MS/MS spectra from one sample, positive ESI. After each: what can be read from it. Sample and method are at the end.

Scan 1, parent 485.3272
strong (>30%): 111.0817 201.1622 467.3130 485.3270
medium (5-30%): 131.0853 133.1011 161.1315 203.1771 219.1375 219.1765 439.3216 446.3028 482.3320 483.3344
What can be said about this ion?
C30H45O5+; most likely C30H44O5 as [M+H]+. No structure assigned. (p = 0.77). Retention 319 s.
Peak assignments: 131.0853 C10H11+ | 133.1011 C10H13+ | 161.1315 C12H17+ | 201.1622 C15H21+ | 219.1375 C14H19O2+ | 439.3216 C29H43O3+ | 446.3028 C27H42O5+• | 467.3130 C30H43O4+ | 485.3270 C30H45O5+ (precursor)

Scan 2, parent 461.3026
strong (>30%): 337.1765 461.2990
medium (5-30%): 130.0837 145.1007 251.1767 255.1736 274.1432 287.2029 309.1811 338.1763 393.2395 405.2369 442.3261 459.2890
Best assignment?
Precursor loses C5H8 to 393.2395. Fragments with one fitting formula: 145.1007 C11H13+. Retention 320 s.

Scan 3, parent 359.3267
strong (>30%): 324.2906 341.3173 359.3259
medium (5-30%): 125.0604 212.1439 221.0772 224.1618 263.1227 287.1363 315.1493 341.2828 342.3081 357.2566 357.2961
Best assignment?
Best ion formula, uncertain: C20H43N2O3+. A better scan would help confirm this. Retention 322 s.

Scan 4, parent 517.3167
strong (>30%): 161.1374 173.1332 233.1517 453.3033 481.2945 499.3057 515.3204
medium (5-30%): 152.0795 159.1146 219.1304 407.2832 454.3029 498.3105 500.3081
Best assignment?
Composition C30H45O7+; not identified further. A better scan would help confirm this. Retention 323 s.

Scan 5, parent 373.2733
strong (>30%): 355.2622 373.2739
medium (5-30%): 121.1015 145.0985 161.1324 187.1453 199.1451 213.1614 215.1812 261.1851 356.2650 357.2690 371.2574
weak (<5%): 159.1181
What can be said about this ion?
C24H37O3+; most likely C24H36O3 as [M+H]+. No structure assigned. (p = 0.71). Retention 324 s.
Peak assignments: 121.1015 C9H13+ | 161.1324 C12H17+ | 261.1851 C17H25O2+ | 355.2622 C24H35O2+ | 373.2739 C24H37O3+ (precursor)

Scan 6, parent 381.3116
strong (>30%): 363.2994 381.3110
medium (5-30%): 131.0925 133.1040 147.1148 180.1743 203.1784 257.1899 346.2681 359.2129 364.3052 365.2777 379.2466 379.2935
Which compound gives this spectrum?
Best ion formula, uncertain: C22H41N2O3+. Retention 324 s.

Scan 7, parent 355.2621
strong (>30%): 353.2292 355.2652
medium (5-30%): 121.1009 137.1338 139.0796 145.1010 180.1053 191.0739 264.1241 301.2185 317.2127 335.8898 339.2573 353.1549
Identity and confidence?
Best ion formula, uncertain: C24H35O2+. Some main peaks are unassigned, so the spectrum may be mixed. Retention 324 s.

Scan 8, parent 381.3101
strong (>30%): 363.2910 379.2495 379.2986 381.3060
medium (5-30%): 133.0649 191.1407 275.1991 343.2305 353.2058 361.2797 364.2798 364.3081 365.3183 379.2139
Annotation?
No confident match or formula. Retention 325 s.

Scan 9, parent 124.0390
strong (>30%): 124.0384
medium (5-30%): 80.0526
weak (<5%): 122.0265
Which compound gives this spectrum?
Best ion formula, uncertain: C6H6NO2+. A better scan would help confirm this. Retention 327 s.

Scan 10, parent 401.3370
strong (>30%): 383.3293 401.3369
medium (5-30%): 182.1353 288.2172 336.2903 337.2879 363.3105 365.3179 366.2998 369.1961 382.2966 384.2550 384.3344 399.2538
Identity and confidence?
Best ion formula, uncertain: C22H45N2O4+. Retention 328 s.

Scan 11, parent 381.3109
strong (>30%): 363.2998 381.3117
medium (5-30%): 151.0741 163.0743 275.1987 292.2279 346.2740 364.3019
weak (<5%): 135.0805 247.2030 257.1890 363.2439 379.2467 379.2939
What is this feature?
Best ion formula, uncertain: C22H41N2O3+. (p = 0.82). Retention 329 s.
Peak assignments: 135.0805 C9H11O+ | 151.0741 C9H11O2+ | 163.0743 C10H11O2+ | 292.2279 C18H30NO2+ | 346.2740 C22H36NO2+ | 363.2998 C22H39N2O2+ | 381.3117 C22H41N2O3+ (precursor)

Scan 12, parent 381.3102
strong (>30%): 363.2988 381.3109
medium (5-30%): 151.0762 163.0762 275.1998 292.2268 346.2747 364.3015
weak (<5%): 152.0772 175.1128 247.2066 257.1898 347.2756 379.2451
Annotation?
Best ion formula, uncertain: C22H41N2O3+. (p = 0.82). Retention 330 s.
Peak assignments: 247.2066 C17H27O+ | 292.2268 C18H30NO2+ | 346.2747 C22H36NO2+ | 363.2988 C22H39N2O2+ | 381.3109 C22H41N2O3+ (precursor)

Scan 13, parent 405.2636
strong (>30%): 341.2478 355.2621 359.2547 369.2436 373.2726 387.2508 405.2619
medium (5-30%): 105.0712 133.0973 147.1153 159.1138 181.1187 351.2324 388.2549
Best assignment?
C24H37O5+; most likely C24H36O5 as [M+H]+. No structure assigned. Retention 331 s.

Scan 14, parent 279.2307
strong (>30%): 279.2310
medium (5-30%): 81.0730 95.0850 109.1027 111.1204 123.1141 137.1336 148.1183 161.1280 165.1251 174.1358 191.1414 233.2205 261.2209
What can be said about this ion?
Composition C18H31O2+; not identified further. Retention 331 s.

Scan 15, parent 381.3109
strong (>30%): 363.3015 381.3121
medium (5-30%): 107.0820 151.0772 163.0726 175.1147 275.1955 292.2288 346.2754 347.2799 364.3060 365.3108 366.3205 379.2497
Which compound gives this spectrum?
Best ion formula, uncertain: C22H41N2O3+. Retention 331 s.

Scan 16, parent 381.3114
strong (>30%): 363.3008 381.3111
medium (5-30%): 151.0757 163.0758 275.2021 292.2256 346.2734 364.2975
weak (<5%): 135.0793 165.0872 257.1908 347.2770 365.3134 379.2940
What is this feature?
Best ion formula, uncertain: C22H41N2O3+. (p = 0.82). Retention 332 s.
Peak assignments: 135.0793 C9H11O+ | 151.0757 C9H11O2+ | 163.0758 C10H11O2+ | 292.2256 C18H30NO2+ | 346.2734 C22H36NO2+ | 363.3008 C22H39N2O2+ | 381.3111 C22H41N2O3+ (precursor)

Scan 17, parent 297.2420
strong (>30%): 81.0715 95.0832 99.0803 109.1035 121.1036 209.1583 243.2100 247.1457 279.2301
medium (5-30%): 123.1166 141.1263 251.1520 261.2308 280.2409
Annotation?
Precursor loses 3 H2O to 243.2100. Fragments with one fitting formula: 123.1166 C9H15+. Retention 332 s.

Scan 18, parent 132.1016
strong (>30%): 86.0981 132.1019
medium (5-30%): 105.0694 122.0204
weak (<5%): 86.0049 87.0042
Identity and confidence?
Composition C6H14NO2+; not identified further. Retention 334 s.

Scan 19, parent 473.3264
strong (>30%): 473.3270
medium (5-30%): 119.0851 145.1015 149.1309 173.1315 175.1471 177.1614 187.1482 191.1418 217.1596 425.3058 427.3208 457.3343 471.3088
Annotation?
Best ion formula, uncertain: C29H45O5+. (p = 0.88). Retention 334 s.
Peak assignments: 119.0851 C9H11+ | 145.1015 C11H13+ | 173.1315 C13H17+ | 175.1471 C13H19+ | 187.1482 C14H19+ | 191.1418 C13H19O+ | 217.1596 C15H21O+ | 425.3058 C28H41O3+ | 427.3208 C28H43O3+ | 473.3270 C29H45O5+ (precursor)

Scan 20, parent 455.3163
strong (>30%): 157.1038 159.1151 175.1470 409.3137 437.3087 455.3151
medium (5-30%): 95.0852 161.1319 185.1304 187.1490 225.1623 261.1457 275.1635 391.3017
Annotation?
Best ion formula, uncertain: C29H43O4+. A better scan would help confirm this. Retention 335 s.

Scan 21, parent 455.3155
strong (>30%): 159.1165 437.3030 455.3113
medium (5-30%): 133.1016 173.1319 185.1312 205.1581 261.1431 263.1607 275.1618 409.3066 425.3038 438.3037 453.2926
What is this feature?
Precursor loses CH2O to 425.3038. Fragments with one fitting formula: 173.1319 C13H17+, 159.1165 C12H15+, 133.1016 C10H13+. Retention 336 s.

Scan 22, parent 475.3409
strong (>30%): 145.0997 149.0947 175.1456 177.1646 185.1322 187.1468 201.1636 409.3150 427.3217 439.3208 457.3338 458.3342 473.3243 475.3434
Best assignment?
C29H47O5+; most likely C29H46O5 as [M+H]+. No structure assigned. Retention 336 s.

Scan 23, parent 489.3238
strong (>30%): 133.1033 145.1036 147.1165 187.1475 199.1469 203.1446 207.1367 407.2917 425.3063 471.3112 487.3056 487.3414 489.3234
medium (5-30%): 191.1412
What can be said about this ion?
Precursor loses CH2O2 + H2O to 425.3063. Fragments with one fitting formula: 147.1165 C11H15+. Retention 336 s.

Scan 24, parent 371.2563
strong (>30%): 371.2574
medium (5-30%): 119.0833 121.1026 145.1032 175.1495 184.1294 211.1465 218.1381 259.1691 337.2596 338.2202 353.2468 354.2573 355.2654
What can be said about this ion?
Composition C24H35O3+; not identified further. A better scan would help confirm this. Retention 337 s.

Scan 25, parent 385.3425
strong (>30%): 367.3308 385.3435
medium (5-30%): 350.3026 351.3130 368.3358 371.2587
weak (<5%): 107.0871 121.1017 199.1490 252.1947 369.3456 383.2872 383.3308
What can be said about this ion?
C22H45N2O3+; most likely C22H44N2O3 as [M+H]+. No structure assigned. (p = 0.70). Retention 338 s.
Peak assignments: 121.1017 C9H13+ | 199.1490 C15H19+ | 350.3026 C22H40NO2+ | 367.3308 C22H43N2O2+ | 385.3435 C22H45N2O3+ (precursor)

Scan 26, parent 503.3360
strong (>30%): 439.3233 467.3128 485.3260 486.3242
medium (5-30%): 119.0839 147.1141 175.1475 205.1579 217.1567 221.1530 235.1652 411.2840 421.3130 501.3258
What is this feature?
Composition C30H47O6+; not identified further. A better scan would help confirm this. Retention 338 s.

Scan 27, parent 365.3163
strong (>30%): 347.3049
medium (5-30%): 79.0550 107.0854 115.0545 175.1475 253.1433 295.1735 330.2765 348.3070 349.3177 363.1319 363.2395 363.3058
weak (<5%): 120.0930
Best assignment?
Best ion formula, uncertain: C22H41N2O2+. (p = 0.88). Retention 338 s.
Peak assignments: 79.0550 C6H7+ | 107.0854 C8H11+ | 115.0545 C9H7+ | 175.1475 C13H19+ | 330.2765 C22H36NO+ | 347.3049 C22H39N2O+

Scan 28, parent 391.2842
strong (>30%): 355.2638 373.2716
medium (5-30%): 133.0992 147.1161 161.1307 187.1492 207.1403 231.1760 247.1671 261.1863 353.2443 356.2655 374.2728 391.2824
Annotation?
Composition C24H39O4+; not identified further. A better scan would help confirm this. (p = 0.97). Retention 339 s.
Structure candidates for C24H38O4 [M+H]+, most likely first: 7alpha-hydroxy-3-oxo-5beta-cholan-24-oate, CC(CCC(=O)O)C1CCC2C3C(O)CC4CC(=O)CCC4(C)C3CCC12C, p=0.06 | 3a,7k-chenodeoxy-cholic-acid, CC(CCC(=O)O)C1CCC2C3C(=O)CC4CC(O)CCC4(C)C3CCC12C, p=0.06 | 12alpha-hydroxy-3-oxo-5beta-cholan-24-oate, CC(CCC(=O)O)C1CCC2C3CCC4CC(=O)CCC4(C)C3CC(O)C12C, p=0.05 | 3beta-Hydroxy-11-oxo-5beta-cholan-24-oic Acid, CC(CCC(=O)O)C1CCC2C3CCC4CC(O)CCC4(C)C3C(=O)CC12C, p=0.04 | something else, p=0.79
Peak assignments: 147.1161 C11H15+ | 355.2638 C24H35O2+ | 373.2716 C24H37O3+ | 391.2824 C24H39O4+ (precursor)

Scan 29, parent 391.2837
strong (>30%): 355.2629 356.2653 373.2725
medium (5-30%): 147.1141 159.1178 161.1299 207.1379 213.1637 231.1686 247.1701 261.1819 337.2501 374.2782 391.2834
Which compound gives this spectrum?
[M+H-H2O]+ of C24H40O5; a weak lead is cholic acid, CC(CCC(=O)O)C1CCC2C3C(O)CC4CC(O)CCC4(C)C3CC(O)C12C or something close to it. (p = 0.58). Retention 340 s.
Structure candidates, most likely first: 3beta-Hydroxy-11-oxo-5beta-cholan-24-oic Acid, CC(CCC(=O)O)C1CCC2C3CCC4CC(O)CCC4(C)C3C(=O)CC12C as [M+H]+, p=0.06 | cholic acid, CC(CCC(=O)O)C1CCC2C3C(O)CC4CC(O)CCC4(C)C3CC(O)C12C as [M+H-H2O]+, p=0.04 | 3a,7k-chenodeoxy-cholic-acid, CC(CCC(=O)O)C1CCC2C3C(=O)CC4CC(O)CCC4(C)C3CCC12C as [M+H]+, p=0.04 | something else, p=0.86
Peak assignments: 207.1379 C13H19O2+ | 213.1637 C16H21+ | 247.1701 C16H23O2+ | 337.2501 C24H33O+ | 355.2629 C24H35O2+ | 373.2725 C24H37O3+ | 391.2834 C24H39O4+ (precursor)

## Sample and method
Sample origin: Mus musculus
Instrument: maXis
Treatment: normal chow diet
Genotype: wild type
Material: feces
Antibiotics: none
Time: 6 months
Strain: C57Bl/6
Method: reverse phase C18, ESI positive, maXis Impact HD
Extract: ethanol-water (9:1)
Title: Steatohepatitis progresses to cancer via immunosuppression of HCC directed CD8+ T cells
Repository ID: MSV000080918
